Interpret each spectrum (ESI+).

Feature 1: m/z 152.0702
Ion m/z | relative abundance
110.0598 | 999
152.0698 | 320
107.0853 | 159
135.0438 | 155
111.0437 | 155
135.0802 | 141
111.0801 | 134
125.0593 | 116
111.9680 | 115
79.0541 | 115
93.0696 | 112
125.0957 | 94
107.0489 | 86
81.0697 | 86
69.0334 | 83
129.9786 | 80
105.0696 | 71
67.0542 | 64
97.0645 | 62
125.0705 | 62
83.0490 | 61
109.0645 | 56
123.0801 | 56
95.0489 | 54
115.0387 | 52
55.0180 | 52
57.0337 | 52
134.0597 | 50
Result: Likely formula C8H9NO2 ([M+H]+, ion C8H10NO2+). Retention 2.3 min.
Peaks:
  55.0180 C3H3O+ (C5H7NO lost)
  57.0337 C3H5O+ (C5H5NO lost)
  67.0542 C5H7+ (C3H3NO2 lost)
  69.0334 C4H5O+ (C4H5NO lost)
  79.0541 C6H7+ (C2H3NO2 lost)
  81.0697 C6H9+ (C2HNO2 lost)
  83.0490 C5H7O+ (C3H3NO lost)
  93.0696 C7H9+ (CHNO2 lost)
  95.0489 C6H7O+ (C2H3NO lost)
  97.0645 C6H9O+ (C2HNO lost)
  107.0489 C7H7O+ (CH3NO lost)
  109.0645 C7H9O+ (HNCO lost)
  110.0598 C6H8NO+ (C2H2O lost)
  111.0437 C6H7O2+ (C2H3N lost)
  125.0593 C7H9O2+ (HCN lost)
  134.0597 C8H8NO+ (H2O lost)
  135.0438 C8H7O2+ (NH3 lost)
  152.0698 C8H10NO2+ (precursor)
Possible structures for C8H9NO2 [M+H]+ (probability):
  Acetaminophen, CC(=O)Nc1ccc(O)cc1, p=7%
  2-Acetamidophenol, CC(=O)Nc1ccccc1O, p=7%
  3-Acetamidophenol, CC(=O)Nc1cccc(O)c1, p=6%
  other, p=80%

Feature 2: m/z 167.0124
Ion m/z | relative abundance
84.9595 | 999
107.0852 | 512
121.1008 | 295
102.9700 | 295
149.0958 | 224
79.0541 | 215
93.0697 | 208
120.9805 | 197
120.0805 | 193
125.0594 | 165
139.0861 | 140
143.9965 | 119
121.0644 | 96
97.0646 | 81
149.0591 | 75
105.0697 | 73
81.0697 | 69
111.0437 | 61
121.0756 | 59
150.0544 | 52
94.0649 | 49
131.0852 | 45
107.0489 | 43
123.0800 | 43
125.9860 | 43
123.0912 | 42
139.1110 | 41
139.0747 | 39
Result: Reads as inorganic or metal-containing ion. This scan alone may not settle the call. Retention 2.3 min.

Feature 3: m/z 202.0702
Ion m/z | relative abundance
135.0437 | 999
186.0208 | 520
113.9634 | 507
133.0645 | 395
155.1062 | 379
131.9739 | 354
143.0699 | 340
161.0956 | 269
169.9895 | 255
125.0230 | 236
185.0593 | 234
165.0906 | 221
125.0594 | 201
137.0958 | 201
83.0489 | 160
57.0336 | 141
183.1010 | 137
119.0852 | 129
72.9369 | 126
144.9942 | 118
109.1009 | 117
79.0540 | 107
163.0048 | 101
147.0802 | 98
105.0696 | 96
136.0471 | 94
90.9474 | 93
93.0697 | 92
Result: Best ion formula, uncertain: C8H12NO5+. Some main peaks are unassigned, so the spectrum may be mixed. Retention 2.4 min.

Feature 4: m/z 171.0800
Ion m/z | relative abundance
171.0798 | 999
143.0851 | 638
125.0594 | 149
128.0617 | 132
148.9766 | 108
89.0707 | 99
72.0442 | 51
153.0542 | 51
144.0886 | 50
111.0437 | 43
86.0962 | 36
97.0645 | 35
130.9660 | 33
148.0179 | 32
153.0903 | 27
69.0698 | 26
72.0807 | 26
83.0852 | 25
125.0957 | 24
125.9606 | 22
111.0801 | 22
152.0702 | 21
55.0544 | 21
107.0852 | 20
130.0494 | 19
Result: Likely formula C12H10O ([M+H]+, ion C12H11O+). Retention 2.4 min.
Peaks:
  128.0617 C10H8+•
  143.0851 C11H11+ (CO lost)
  171.0798 C12H11O+ (precursor)

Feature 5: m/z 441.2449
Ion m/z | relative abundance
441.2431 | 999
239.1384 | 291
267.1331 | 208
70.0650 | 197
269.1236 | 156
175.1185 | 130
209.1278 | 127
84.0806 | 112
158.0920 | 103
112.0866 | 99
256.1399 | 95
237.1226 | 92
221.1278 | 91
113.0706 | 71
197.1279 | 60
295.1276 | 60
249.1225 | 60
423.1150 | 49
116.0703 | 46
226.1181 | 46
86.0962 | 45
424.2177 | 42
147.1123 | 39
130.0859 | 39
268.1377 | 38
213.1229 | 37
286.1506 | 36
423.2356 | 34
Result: Likely formula C19H32N6O6 ([M+H]+, ion C19H33N6O6+). Retention 2.4 min.
Peaks:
  70.0650 C4H8N+
  84.0806 C5H10N+
  86.0962 C5H12N+
  112.0866 C5H10N3+
  113.0706 C5H9N2O+
  116.0703 C5H10NO2+
  130.0859 C6H12NO2+
  147.1123 C6H15N2O2+
  158.0920 C6H12N3O2+
  175.1185 C6H15N4O2+
  197.1279 C10H17N2O2+
  209.1278 C11H17N2O2+
  213.1229 C10H17N2O3+
  221.1278 C12H17N2O2+
  226.1181 C10H16N3O3+
  237.1226 C12H17N2O3+
  239.1384 C12H19N2O3+
  249.1225 C13H17N2O3+
  256.1399 C10H18N5O3+
  267.1331 C13H19N2O4+
  269.1236 C11H17N4O4+
  286.1506 C11H20N5O4+
  295.1276 C14H19N2O5+
  424.2177 C19H30N5O6+ (NH3 lost)
  441.2431 C19H33N6O6+ (precursor)

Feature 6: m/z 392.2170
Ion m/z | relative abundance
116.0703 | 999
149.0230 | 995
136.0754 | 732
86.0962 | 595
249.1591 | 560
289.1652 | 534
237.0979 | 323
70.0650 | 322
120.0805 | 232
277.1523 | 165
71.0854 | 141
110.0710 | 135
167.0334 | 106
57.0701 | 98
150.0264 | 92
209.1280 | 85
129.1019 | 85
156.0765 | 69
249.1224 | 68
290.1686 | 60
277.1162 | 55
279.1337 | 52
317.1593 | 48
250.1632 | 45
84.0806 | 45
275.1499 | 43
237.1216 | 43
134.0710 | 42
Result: Tentatively Ile-Tyr-Pro, CCC(C)C(N)C(=O)NC(Cc1ccc(O)cc1)C(=O)N1CCCC1C(=O)O or a related isomer (C20H29N3O5, [M+H]+). Class: Carboxylic acids and derivatives. Retention 2.4 min.
Peaks:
  57.0701 C4H9+
  70.0650 C4H8N+
  71.0854 C5H11+
  84.0806 C5H10N+
  86.0962 C5H12N+
  110.0710 C5H8N3+
  116.0703 C5H10NO2+
  120.0805 C8H10N+
  129.1019 C6H13N2O+
  134.0710 C7H8N3+
  136.0754 C8H10NO+
  149.0230 C8H5O3+
  156.0765 C6H10N3O2+
  167.0334 C8H7O4+
  209.1280 C11H17N2O2+
  249.1224 C13H17N2O3+
  249.1591 C14H21N2O2+
  279.1337 C14H19N2O4+
Possible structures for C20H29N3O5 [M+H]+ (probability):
  Ile-Tyr-Pro, CCC(C)C(N)C(=O)NC(Cc1ccc(O)cc1)C(=O)N1CCCC1C(=O)O, p=11%
  Leu-Tyr-Pro, CC(C)CC(N)C(=O)NC(Cc1ccc(O)cc1)C(=O)N1CCCC1C(=O)O, p=9%
  other, p=80%

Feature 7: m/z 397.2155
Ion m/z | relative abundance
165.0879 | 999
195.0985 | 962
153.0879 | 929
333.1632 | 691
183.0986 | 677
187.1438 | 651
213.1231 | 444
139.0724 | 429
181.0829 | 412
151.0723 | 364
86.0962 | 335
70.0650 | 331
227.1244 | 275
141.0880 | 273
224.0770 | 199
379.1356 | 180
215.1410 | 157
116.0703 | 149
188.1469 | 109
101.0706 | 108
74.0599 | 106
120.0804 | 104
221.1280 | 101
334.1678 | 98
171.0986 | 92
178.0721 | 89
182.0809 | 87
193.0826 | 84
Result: By mass alone: 120.0804 C8H10N+, 116.0703 C5H10NO2+, 101.0706 C4H9N2O+, 86.0962 C5H12N+, 74.0599 C3H8NO+, 70.0650 C4H8N+. Commonly read as 86.0962 (leucine or isoleucine immonium), 70.0650 (proline immonium), though other structures fit. Retention 2.4 min.

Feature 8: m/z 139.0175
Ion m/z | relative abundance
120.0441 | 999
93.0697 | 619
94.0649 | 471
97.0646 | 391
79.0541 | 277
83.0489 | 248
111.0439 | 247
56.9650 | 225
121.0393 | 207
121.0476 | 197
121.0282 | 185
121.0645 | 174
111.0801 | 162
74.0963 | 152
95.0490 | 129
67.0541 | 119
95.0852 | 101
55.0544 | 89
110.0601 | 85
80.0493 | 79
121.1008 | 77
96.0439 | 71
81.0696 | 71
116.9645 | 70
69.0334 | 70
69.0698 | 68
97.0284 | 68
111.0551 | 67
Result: By mass alone: 55.0544 C4H7+. Retention 2.4 min.

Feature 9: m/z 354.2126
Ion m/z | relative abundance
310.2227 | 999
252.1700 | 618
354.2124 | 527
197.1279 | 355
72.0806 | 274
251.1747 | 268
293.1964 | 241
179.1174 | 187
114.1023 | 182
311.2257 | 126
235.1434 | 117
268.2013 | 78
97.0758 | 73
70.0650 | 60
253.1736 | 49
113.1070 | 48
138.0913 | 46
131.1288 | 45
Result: Best ion formula, uncertain: C16H28N5O4+. Retention 2.4 min.
Peaks:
  70.0650 C4H8N+
  72.0806 C4H10N+
  97.0758 C5H9N2+
  113.1070 C6H13N2+
  114.1023 C5H12N3+
  131.1288 C5H15N4+
  138.0913 C8H12NO+
  179.1174 C10H15N2O+
  197.1279 C10H17N2O2+
  235.1434 C13H19N2O2+
  251.1747 C14H23N2O2+
  252.1700 C13H22N3O2+
  268.2013 C14H26N3O2+ (C2H2N2O2 lost)
  293.1964 C15H25N4O2+ (CH3NO2 lost)
  310.2227 C15H28N5O2+ (CO2 lost)
  354.2124 C16H28N5O4+ (precursor)

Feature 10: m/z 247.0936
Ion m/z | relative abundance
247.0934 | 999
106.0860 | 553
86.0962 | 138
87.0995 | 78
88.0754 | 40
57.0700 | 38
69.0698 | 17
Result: By mass alone: 106.0860 C4H12NO2+, 88.0754 C4H10NO+, 86.0962 C5H12N+, 57.0700 C4H9+. Commonly read as 86.0962 (leucine or isoleucine immonium), though other structures fit. Retention 2.4 min.

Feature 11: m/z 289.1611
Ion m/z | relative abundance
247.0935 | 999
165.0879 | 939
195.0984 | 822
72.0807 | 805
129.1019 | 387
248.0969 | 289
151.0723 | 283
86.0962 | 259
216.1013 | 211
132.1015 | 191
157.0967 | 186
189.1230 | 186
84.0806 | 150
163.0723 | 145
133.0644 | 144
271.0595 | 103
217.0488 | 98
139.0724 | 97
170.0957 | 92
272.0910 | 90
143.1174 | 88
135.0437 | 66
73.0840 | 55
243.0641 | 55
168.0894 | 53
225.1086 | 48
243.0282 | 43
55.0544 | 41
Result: Best ion formula, uncertain: C10H21N6O4+. Retention 2.5 min.
Peaks:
  55.0544 C4H7+
  72.0807 C4H10N+
  84.0806 C5H10N+
  86.0962 C5H12N+
  129.1019 C6H13N2O+
  132.1015 C6H14NO2+
  143.1174 C7H15N2O+
  157.0967 C7H13N2O2+
  189.1230 C8H17N2O3+
  195.0984 C7H11N6O+ (C3H10O3 lost)
  225.1086 C8H13N6O2+ (C2H8O2 lost)
Possible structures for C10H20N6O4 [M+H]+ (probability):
  COCNc1nc(NCOC)nc(N(CO)COC)n1, p=24%
  COCN(CO)c1nc(N)nc(N(COC)COC)n1, p=20%
  other, p=56%

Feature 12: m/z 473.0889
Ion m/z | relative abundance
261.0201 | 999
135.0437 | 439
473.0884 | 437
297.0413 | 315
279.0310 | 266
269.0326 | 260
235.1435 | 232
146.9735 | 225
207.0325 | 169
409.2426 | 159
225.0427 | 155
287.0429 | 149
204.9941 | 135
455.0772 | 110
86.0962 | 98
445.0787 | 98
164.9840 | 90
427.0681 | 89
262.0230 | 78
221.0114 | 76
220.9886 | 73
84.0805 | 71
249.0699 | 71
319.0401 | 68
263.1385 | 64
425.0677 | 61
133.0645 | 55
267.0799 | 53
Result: Probably not a sample metabolite as such: calcium adduct ion, CaC17H25N2O9S+. Retention 2.5 min.

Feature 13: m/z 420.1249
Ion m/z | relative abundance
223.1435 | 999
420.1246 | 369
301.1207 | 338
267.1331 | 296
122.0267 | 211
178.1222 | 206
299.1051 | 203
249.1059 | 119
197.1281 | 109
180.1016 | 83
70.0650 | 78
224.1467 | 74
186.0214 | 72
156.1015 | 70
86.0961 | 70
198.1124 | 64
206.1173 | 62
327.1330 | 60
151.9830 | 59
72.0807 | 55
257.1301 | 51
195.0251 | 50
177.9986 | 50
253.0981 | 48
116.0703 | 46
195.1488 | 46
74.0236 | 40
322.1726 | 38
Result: Best ion formula, uncertain: C18H23NNaO9+. Another ion of the same compound would help confirm this. Retention 2.5 min.

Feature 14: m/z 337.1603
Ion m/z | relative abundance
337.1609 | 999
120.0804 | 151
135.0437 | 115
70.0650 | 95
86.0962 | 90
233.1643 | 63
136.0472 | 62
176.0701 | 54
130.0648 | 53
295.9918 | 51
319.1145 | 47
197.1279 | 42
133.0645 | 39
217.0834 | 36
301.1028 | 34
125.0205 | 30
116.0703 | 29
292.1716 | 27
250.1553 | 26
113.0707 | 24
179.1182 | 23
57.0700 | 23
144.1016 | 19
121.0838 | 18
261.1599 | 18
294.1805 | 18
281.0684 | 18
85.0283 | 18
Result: Tentative formulas, best first: C14H29N2O3S2+ (score 0.09, explains 62%). By mass alone: 144.1016 C7H14NO2+, 130.0648 C9H8N+, 120.0804 C8H10N+, 116.0703 C5H10NO2+, 113.0707 C5H9N2O+, 86.0962 C5H12N+, 85.0283 C4H5O2+, 70.0650 C4H8N+, 57.0700 C4H9+. Commonly read as 130.0648 (indole methylene), 120.0804 (phenylalanine immonium), 86.0962 (leucine or isoleucine immonium), though other structures fit. Retention 2.5 min.

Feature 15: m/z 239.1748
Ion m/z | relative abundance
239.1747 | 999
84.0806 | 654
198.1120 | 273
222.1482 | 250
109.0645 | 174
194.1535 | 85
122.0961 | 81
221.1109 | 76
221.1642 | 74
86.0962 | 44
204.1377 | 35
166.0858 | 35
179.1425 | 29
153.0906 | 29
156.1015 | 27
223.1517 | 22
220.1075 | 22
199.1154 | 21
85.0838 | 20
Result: Best ion formula, uncertain: C13H23N2O2+. This spectrum alone may not be enough to confirm it. Retention 2.5 min.
Peaks:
  84.0806 C5H10N+
  86.0962 C5H12N+
  109.0645 C7H9O+
  122.0961 C8H12N+
  153.0906 C9H13O2+ (C4H10N2 lost)
  156.1015 C8H14NO2+ (C5H9N lost)
  166.0858 C9H12NO2+ (C4H11N lost)
  179.1425 C12H19O+ (CH4N2O lost)
  194.1535 C12H20NO+ (CH3NO lost)
  204.1377 C13H18NO+ (H2O + NH3 lost)
  221.1642 C13H21N2O+ (H2O lost)
  222.1482 C13H20NO2+ (NH3 lost)
  239.1747 C13H23N2O2+ (precursor)

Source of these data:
Sample origin: Alternaria
Instrument: Q Exactive
Method: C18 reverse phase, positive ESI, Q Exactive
Time: 3 weeks
Extract: ethyl acetate
Material: fungal culture extract
Project: Chemical and Genetic Fungal Diversity
